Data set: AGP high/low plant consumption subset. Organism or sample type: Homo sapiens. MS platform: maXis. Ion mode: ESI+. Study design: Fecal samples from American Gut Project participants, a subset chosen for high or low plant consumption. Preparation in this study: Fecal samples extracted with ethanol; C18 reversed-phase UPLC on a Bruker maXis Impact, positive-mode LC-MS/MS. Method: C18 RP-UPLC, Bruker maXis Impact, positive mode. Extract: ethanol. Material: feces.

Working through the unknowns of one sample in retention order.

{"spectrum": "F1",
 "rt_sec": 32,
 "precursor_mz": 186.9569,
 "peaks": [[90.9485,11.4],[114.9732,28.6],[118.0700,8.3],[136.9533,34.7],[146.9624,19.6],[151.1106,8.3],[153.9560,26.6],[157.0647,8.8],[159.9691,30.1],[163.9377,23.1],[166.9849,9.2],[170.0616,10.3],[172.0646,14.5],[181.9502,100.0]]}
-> Reads as inorganic or metal-containing ion. Estimated probability 0.65.

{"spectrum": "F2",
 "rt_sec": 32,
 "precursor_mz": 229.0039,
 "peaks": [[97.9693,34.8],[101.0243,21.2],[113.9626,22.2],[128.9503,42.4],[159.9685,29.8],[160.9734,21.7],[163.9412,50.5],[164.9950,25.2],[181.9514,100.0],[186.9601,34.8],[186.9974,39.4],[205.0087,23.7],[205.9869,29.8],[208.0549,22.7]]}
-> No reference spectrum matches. No confident formula.

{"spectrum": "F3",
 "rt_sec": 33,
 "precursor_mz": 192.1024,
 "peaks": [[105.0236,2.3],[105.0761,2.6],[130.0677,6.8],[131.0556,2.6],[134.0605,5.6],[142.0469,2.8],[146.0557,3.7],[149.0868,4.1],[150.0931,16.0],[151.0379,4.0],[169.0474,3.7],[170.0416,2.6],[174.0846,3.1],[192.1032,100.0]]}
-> The ion is C11H14NO2+. This scan alone may not settle the call.

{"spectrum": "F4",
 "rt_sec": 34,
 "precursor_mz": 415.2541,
 "peaks": [[89.0603,100.0,"C4H9O2+"],[107.0693,10.6],[122.0997,4.4],[133.0859,98.8,"C6H13O3+"],[134.0909,8.9],[177.1124,42.7,"C8H17O4+"],[221.1339,5.8,"C17H17+ (CH22O10 lost)"],[232.0973,3.6],[246.1063,3.8],[253.1298,4.6,"C10H21O7+ (C8H18O3 lost)"],[294.9260,3.6],[299.2796,4.4],[371.2259,8.3],[415.2507,26.0,"precursor"]]}
-> Tentatively Nonaethylene glycol, OCCOCCOCCOCCOCCOCCOCCOCCOCCO (C18H38O10, [M+H]+). This scan alone may not settle the call. Estimated probability 0.59.
Chance of each structure for C18H38O10 [M+H]+: Nonaethylene glycol, OCCOCCOCCOCCOCCOCCOCCOCCOCCO 0.59; OCCOCCOCCOCC(COCCO)COCCOCCOCCO 0.03; not listed 0.38

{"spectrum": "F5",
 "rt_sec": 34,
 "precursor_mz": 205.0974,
 "peaks": [[115.0542,5.5,"C9H7+ (C2H6N2O2 lost)"],[117.0598,5.7],[118.0655,22.9,"C8H8N+ (piece *c1c[nH]c2ccccc12)"],[118.9446,6.1],[130.0656,12.2,"C9H8N+ indolylmethyl (quinolinium)"],[132.0815,13.7,"C9H10N+ (piece *Cc1c[nH]c2ccccc12)"],[144.0837,16.2],[146.0602,45.8,"C9H8NO+ (C2H5NO lost)"],[147.0773,4.5],[159.0917,8.6,"C10H11N2+ tryptophan immonium"],[188.0707,100.0,"C11H10NO2+ (NH3 lost)"],[189.0679,5.0],[203.0872,4.4],[205.0983,8.8,"precursor"]]}
-> [M+H]+ of C11H12N2O2, probably Tryptophan, NC(Cc1c[nH]c2ccccc12)C(=O)O. Estimated probability 0.80.
Chance of each structure for C11H12N2O2 [M+H]+: Tryptophan, NC(Cc1c[nH]c2ccccc12)C(=O)O 0.80; not listed 0.20

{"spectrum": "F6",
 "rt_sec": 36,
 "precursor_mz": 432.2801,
 "peaks": [[89.0618,39.6],[103.0396,11.7,"C4H7O3+"],[107.0728,10.4],[130.0691,7.6],[131.0734,8.5],[133.0869,100.0,"C6H13O3+"],[134.0876,9.2],[177.1134,23.9,"C8H17O4+"],[221.1384,30.3,"C10H21O5+"],[222.1443,7.6],[283.1918,7.3,"C16H27O4+ (C2H15NO6 lost)"],[371.2251,7.9],[415.2519,56.0],[416.2628,24.9]]}
-> Tentatively Nonaethylene glycol, OCCOCCOCCOCCOCCOCCOCCOCCOCCO (C18H38O10, [M+NH4]+). This ion alone may not settle the call. Estimated probability 0.53.

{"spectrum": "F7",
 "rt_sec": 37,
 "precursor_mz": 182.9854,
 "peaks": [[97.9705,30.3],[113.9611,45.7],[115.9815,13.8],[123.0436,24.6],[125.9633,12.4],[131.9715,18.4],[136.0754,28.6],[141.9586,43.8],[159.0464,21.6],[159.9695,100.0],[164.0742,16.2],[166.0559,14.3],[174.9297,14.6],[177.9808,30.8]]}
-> Reads as inorganic or metal-containing ion. This scan alone may not settle the call. Estimated probability 0.78.

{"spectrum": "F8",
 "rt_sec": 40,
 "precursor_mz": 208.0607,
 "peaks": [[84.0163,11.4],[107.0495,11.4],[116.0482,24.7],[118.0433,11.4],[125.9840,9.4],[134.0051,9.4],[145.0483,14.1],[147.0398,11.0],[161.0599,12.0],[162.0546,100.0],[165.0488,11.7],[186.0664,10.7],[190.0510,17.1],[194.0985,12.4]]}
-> The ion is C10H10NO4+.

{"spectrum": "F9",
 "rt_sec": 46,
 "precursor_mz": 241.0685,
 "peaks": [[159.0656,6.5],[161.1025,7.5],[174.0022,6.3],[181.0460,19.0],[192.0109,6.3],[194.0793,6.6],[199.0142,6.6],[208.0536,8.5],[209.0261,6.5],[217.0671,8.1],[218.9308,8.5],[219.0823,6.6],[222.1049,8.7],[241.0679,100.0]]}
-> Tentative composition C9H14NaO6+. This scan alone may not settle the call.

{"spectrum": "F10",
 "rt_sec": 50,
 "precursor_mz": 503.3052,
 "peaks": [[87.0440,8.1,"C4H7O2+"],[89.0603,100.0,"C4H9O2+"],[131.0697,9.1],[133.0854,91.9],[135.0947,5.1],[160.9876,6.2],[177.1126,44.6,"C8H17O4+"],[214.8770,4.8],[221.1406,12.8],[283.1736,5.1],[459.2876,8.1],[500.2093,9.0],[501.1919,8.2],[503.3043,8.3,"precursor"]]}
-> Tentatively undecaethylene glycol, OCCOCCOCCOCCOCCOCCOCCOCCOCCOCCOCCO (C22H46O12, [M+H]+). This scan alone may not settle the call. Estimated probability 0.68.
Chance of each structure for C22H46O12 [M+H]+: undecaethylene glycol, OCCOCCOCCOCCOCCOCCOCCOCCOCCOCCOCCO 0.68; not listed 0.32

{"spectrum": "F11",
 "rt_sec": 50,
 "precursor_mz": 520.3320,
 "peaks": [[89.0606,59.8,"C4H9O2+ (piece *CCOCCO)"],[131.0637,9.8],[133.0869,100.0,"C6H13O3+ (piece *CCOCCOCCO)"],[134.0883,11.9],[177.1137,45.6,"C8H17O4+ (piece *CCOCCOCCOCCO)"],[178.1191,10.7],[221.1407,39.0],[222.1465,6.8],[309.1885,9.5],[415.2579,8.6],[459.2763,7.0],[503.3094,90.7,"C22H47O12+ (NH3 lost)"],[504.3064,10.0],[520.3389,12.2,"precursor"]]}
-> [M+NH4]+ of C22H46O12, probably undecaethylene glycol, OCCOCCOCCOCCOCCOCCOCCOCCOCCOCCOCCO. This scan alone may not settle the call. Estimated probability 0.78.
Chance of each structure for C22H46O12 [M+NH4]+: undecaethylene glycol, OCCOCCOCCOCCOCCOCCOCCOCCOCCOCCOCCO 0.78; CCOC(O)COCCOCCOCCOCCOCCOCCOCCOCCOCCO 0.03; not listed 0.19

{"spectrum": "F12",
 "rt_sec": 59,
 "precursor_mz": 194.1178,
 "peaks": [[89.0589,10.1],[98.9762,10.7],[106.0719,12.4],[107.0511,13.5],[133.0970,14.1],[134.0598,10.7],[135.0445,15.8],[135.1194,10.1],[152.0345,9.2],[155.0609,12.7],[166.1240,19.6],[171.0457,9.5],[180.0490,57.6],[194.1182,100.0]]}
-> Likely formula C11H15NO2 ([M+H]+, ion C11H16NO2+).

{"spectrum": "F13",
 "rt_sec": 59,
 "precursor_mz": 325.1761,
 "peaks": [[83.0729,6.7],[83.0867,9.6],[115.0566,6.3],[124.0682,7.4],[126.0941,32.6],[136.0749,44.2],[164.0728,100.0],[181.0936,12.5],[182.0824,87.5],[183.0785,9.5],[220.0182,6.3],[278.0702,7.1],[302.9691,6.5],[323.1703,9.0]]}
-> Tentative composition C16H25N2O5+.

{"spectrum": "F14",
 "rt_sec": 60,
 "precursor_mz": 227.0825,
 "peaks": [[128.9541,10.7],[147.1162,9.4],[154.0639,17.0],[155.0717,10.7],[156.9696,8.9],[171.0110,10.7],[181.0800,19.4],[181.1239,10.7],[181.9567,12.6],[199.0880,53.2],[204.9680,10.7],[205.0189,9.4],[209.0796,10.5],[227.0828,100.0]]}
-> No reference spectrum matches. No confident formula. Mass differences fit CO to 199.0880, HPO3 to 147.1162.

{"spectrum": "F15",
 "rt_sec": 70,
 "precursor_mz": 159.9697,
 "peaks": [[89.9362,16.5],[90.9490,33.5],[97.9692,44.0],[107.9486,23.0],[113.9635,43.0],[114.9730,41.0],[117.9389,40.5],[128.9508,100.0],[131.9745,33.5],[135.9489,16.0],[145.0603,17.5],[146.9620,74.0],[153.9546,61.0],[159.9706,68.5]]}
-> Reads as inorganic or metal-containing ion. Estimated probability 0.80.

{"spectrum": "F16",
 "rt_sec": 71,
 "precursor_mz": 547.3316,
 "peaks": [[87.0429,7.0],[89.0597,63.5,"C4H9O2+ (piece *CCOCCO)"],[133.0857,100.0,"C6H13O3+ (piece *CCOCCOCCO)"],[177.1129,42.8,"C8H17O4+ (piece *CCOCCOCCOCCO)"],[193.1015,4.8,"C15H13+"],[194.0849,4.4],[221.1396,20.7,"C10H21O5+ (piece *CCOCCOCCOCCOCCO)"],[239.1482,4.9],[292.1155,4.8],[327.1996,4.4],[333.1713,4.1],[411.2946,5.3],[459.2834,7.6,"C20H43O11+ (piece *OCCOCCOCCOCCOCCOCCOCCOCCOCCOCCO)"],[527.9899,4.7]]}
-> [M+H]+ of C24H50O13, probably dodecaethylene glycol, OCCOCCOCCOCCOCCOCCOCCOCCOCCOCCOCCOCCO. Estimated probability 0.80.
Chance of each structure for C24H50O13 [M+H]+: dodecaethylene glycol, OCCOCCOCCOCCOCCOCCOCCOCCOCCOCCOCCOCCO 0.80; not listed 0.20

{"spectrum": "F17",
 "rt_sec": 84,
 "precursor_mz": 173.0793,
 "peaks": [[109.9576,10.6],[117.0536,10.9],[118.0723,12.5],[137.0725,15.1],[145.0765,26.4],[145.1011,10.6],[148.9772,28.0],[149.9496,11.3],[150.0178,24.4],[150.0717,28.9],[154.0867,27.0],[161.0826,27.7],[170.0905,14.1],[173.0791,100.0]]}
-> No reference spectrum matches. No confident formula.

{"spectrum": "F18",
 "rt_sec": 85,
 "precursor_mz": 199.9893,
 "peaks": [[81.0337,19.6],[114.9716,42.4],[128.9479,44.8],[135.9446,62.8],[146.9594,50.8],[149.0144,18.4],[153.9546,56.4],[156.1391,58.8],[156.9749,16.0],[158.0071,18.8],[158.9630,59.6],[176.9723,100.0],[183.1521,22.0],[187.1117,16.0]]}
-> Reads as inorganic or metal-containing ion. This scan alone may not settle the call. Estimated probability 0.77.

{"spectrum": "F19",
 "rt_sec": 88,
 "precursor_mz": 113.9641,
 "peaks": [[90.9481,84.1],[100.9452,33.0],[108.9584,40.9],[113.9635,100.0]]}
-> Likely iron adduct ion: FeC2H4NO+. Estimated probability 0.96.

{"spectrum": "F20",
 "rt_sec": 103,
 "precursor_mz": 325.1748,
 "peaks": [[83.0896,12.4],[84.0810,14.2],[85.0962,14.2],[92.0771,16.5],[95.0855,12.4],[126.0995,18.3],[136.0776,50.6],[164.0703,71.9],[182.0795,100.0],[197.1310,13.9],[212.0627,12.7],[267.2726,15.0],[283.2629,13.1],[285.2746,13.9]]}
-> Tentative composition C16H25N2O5+. This spectrum alone may not be enough to confirm it.

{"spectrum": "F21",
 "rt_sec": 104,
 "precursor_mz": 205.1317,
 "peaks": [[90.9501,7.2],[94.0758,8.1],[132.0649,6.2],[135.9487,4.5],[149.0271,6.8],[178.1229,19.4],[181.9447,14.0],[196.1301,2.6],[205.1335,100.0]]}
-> The ion is C10H18N2NaO+. This ion alone may not settle the call.

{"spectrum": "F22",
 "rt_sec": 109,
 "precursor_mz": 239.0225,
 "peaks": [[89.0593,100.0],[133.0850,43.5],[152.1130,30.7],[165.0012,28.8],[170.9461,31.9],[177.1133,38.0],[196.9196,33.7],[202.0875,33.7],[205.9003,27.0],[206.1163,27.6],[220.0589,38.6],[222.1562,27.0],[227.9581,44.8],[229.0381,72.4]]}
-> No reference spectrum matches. No confident formula.

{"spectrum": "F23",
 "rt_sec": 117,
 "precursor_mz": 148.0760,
 "peaks": [[103.0541,5.4,"C8H7+ (CH3NO lost)"],[104.8822,3.2],[105.0338,3.4,"C7H5O+ (C2H5N lost)"],[119.0723,4.4],[120.0820,12.4,"C8H10N+ (CO lost)"],[128.9549,7.5],[130.0652,12.6,"C9H8N+ (H2O lost)"],[131.0714,4.4],[133.0523,15.1,"C8H7NO+•"],[144.0873,6.3],[148.0772,100.0,"precursor"]]}
-> Tentatively 3-methyl-2-oxindole, CC1C(O)=Nc2ccccc21 (C9H9NO, [M+H]+). Estimated probability 0.55.
Chance of each structure for C9H9NO [M+H]+: 3-methyl-2-oxindole, CC1C(O)=Nc2ccccc21 0.55; not listed 0.45

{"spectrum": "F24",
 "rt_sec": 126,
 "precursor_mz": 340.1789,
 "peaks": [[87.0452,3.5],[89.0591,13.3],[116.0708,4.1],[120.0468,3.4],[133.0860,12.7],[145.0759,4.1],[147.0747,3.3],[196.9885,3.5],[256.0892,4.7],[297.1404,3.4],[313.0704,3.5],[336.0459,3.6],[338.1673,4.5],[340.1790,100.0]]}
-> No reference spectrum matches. No confident formula. Fragments with one fitting formula: 133.0860 C6H13O3+, 116.0708 C5H10NO2+. Possible markers: 133.0860 (polyethylene glycol unit).

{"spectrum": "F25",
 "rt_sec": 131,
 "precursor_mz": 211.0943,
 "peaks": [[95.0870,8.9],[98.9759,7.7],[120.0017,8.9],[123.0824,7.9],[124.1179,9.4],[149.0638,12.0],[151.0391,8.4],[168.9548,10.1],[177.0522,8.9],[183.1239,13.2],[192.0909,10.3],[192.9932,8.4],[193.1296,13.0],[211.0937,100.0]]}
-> The ion is C9H16NaO4+. This ion alone may not settle the call.

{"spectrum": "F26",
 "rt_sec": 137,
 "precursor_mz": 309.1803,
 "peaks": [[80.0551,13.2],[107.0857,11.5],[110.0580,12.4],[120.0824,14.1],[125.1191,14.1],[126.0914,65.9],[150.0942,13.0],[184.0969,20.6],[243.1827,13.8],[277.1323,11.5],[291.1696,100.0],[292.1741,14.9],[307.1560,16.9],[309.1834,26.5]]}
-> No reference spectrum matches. No confident formula. Mass differences fit H2O to 291.1696. Fragments with one fitting formula: 126.0914 C7H12NO+, 107.0857 C8H11+.

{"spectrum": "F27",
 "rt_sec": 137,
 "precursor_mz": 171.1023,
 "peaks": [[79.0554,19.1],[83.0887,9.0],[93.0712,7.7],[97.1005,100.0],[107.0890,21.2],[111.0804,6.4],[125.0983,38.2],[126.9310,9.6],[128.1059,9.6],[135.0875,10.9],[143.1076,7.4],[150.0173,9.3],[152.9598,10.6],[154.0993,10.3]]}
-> The ion is C9H15O3+. This ion alone may not settle the call.

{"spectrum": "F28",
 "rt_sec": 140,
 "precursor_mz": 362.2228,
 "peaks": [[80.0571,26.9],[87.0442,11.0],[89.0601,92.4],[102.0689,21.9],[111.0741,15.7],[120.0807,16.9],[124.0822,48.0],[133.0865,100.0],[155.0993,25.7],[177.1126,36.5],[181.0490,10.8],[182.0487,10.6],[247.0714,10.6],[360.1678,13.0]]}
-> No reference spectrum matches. No confident formula. Fragments with one fitting formula: 133.0865 C6H13O3+, 89.0601 C4H9O2+, 87.0442 C4H7O2+. Possible markers: 133.0865 (polyethylene glycol unit), 89.0601 (polyethylene glycol unit).

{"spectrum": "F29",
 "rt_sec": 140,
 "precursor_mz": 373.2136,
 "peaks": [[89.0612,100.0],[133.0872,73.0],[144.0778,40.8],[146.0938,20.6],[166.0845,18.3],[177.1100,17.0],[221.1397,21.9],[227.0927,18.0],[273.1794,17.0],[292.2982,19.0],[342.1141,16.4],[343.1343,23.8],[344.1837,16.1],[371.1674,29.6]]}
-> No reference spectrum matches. No confident formula. Fragments with one fitting formula: 144.0778 C5H10N3O2+.
